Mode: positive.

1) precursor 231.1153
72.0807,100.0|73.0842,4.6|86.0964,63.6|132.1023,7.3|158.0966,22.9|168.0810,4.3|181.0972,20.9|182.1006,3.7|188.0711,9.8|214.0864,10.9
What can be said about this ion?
Likely Tetrahydroharman-3-carboxylic acid, CC1NC(C(=O)O)Cc2c1[nH]c1ccccc21 (C13H14N2O2, [M+H]+). Estimated probability 0.74. It comes off at 14.2 min.
Structure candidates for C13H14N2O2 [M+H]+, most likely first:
- Tetrahydroharman-3-carboxylic acid, CC1NC(C(=O)O)Cc2c1[nH]c1ccccc21 (74%)
- CC1c2c([nH]c3ccccc23)CNC1C(=O)O (4%)
- not listed (22%)
Annotated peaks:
- m/z 214.0864 C13H12NO2+
- m/z 188.0711 C11H10NO2+
- m/z 181.0972 C9H13N2O2+
- m/z 168.0810 C12H10N+
- m/z 158.0966 C11H12N+
- m/z 72.0807 C4H10N+

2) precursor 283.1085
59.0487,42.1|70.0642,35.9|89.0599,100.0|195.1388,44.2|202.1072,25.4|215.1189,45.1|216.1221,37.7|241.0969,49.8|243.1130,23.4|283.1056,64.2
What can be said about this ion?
Ion formula probably C16H15N2O3+. This scan alone may not settle the call. Estimated probability 0.87. It comes off at 15.3 min.
Annotated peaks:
- m/z 283.1056 precursor
- m/z 241.0969 C14H13N2O2+
- m/z 70.0642 C4H8N+
- m/z 59.0487 C3H7O+

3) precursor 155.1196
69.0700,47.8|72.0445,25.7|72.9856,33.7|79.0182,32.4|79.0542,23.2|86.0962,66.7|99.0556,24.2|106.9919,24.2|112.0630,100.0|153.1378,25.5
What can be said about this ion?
Ion formula probably C8H15N2O+. Estimated probability 0.84. It comes off at 15.6 min.
Structure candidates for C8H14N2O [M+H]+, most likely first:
- 3-(tert-butyl)-1-methyl-4,5-dihydro-1H-pyrazol-5-one, CN1N=C(C(C)(C)C)CC1=O (10%)
- 2,4-dimethyl-4-propyl-1H-imidazol-5-one, CCCC1(C)N=C(C)NC1=O (10%)
- not listed (80%)
Annotated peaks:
- m/z 99.0556 C4H7N2O+
- m/z 86.0962 C5H12N+
- m/z 79.0542 C6H7+
- m/z 79.0182 C5H3O+
- m/z 72.0445 C3H6NO+
- m/z 69.0700 C5H9+

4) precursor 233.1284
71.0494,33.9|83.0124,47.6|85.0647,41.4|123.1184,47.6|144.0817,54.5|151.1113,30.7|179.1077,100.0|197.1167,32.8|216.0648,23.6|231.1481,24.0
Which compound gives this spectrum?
By mass alone: 144.0817 C10H10N+, 83.0124 C4H3O2+. It comes off at 16.0 min.

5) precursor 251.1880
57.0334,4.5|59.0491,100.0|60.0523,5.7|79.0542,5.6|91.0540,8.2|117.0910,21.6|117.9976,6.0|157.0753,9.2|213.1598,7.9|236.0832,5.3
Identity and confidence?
Ion C12H27O5+, likely [M+H]+ of C12H26O5; structure open. Estimated probability 0.83. It comes off at 16.5 min.
Structure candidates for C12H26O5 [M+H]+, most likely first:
- Tetrapropylene glycol, CC(O)COC(C)COC(C)COC(C)CO (44%)
- CC(O)COC(C)COCC(C)OCC(C)O (4%)
- 1-[2-[2-(2-hydroxypropoxy)propoxy]propoxy]propan-2-ol, CC(O)COCC(C)OCC(C)OCC(C)O (3%)
- not listed (49%)
Annotated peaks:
- m/z 117.0910 C6H13O2+
- m/z 91.0540 C7H7+
- m/z 79.0542 C6H7+
- m/z 59.0491 C3H7O+
- m/z 57.0334 C3H5O+

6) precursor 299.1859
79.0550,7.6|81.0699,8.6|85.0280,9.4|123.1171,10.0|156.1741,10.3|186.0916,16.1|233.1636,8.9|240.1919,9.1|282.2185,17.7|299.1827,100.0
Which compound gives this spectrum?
By mass alone: 156.1741 C10H22N+, 123.1171 C9H15+, 85.0280 C4H5O2+, 81.0699 C6H9+, 79.0550 C6H7+. It comes off at 17.8 min.

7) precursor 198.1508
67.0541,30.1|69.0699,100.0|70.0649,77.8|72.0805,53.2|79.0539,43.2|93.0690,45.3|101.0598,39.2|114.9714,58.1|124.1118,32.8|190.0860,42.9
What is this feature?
Ion formula probably C11H20NO2+. Estimated probability 0.69. It comes off at 20.9 min.
Annotated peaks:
- m/z 124.1118 C8H14N+
- m/z 101.0598 C5H9O2+
- m/z 93.0690 C7H9+
- m/z 79.0539 C6H7+
- m/z 72.0805 C4H10N+
- m/z 70.0649 C4H8N+
- m/z 69.0699 C5H9+
- m/z 67.0541 C5H7+

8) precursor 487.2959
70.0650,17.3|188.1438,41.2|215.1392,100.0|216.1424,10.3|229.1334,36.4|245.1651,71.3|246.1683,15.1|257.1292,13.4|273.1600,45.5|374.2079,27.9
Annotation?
Ion C26H39N4O5+, likely [M+H]+ of C26H38N4O5; structure open. Estimated probability 0.76. It comes off at 21.5 min.
Annotated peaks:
- m/z 374.2079 C20H28N3O4+
- m/z 273.1600 C16H21N2O2+
- m/z 257.1292 C15H17N2O2+
- m/z 245.1651 C15H21N2O+
- m/z 229.1334 C14H17N2O+
- m/z 215.1392 C10H19N2O3+
- m/z 188.1438 C13H18N+
- m/z 70.0650 C4H8N+

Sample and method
Organism: Nocardia
MS platform: maXis
Study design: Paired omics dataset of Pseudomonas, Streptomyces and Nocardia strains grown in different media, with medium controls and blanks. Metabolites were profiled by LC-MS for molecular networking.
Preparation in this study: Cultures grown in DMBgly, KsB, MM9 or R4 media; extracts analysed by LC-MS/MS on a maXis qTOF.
This injection: medium: MM9; strain: IFM0406
Dataset: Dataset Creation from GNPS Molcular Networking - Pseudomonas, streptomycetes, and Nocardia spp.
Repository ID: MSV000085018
